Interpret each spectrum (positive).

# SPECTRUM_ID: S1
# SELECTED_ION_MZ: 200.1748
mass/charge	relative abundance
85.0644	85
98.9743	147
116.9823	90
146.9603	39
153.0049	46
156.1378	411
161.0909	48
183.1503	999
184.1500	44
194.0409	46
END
Ion formula probably C10H22N3O+. This spectrum alone may not be enough to confirm it. RT 3.4 min.

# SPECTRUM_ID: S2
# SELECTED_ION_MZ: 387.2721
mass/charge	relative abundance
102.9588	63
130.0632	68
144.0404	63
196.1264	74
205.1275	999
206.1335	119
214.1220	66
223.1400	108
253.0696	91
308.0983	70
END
Unassigned. RT 3.5 min.

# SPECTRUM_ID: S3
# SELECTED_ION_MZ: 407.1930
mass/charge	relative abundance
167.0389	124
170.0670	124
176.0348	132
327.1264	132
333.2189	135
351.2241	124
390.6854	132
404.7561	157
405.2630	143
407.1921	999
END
The ion is C22H28N2NaO4+. Another ion of the same compound would help confirm this. Much of the strong signal is not assigned to this ion. RT 3.5 min.

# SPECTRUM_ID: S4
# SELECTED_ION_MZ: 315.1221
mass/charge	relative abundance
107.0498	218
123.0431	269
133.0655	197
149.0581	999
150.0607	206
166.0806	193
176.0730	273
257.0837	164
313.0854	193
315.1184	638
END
Unknown. RT 3.6 min.

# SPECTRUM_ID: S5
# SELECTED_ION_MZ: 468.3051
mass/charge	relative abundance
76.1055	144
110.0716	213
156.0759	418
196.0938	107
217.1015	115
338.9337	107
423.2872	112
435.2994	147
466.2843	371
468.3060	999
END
By mass alone: 156.0759 C6H10N3O2+. RT 3.7 min.

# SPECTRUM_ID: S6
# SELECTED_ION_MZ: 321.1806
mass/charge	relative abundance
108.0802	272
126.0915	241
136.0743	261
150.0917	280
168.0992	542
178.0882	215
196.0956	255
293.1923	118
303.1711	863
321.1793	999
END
The ion is C17H25N2O4+. This scan alone may not settle the call. RT 3.7 min.

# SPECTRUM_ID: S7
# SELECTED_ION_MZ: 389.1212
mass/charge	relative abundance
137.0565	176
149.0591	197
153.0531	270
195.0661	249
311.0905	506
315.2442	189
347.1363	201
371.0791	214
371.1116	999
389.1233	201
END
Ion formula probably C20H21O8+. This scan alone may not settle the call. Much of the strong signal is not assigned to this ion. RT 3.9 min.

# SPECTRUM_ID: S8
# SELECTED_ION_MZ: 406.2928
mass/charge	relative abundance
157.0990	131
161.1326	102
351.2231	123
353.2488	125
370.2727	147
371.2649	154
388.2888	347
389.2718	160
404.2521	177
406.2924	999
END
By mass alone: 161.1326 C12H17+. RT 4.0 min.

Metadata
Source: Mus musculus
Instrument: maXis
Dataset: CalTech murine model autism study
MassIVE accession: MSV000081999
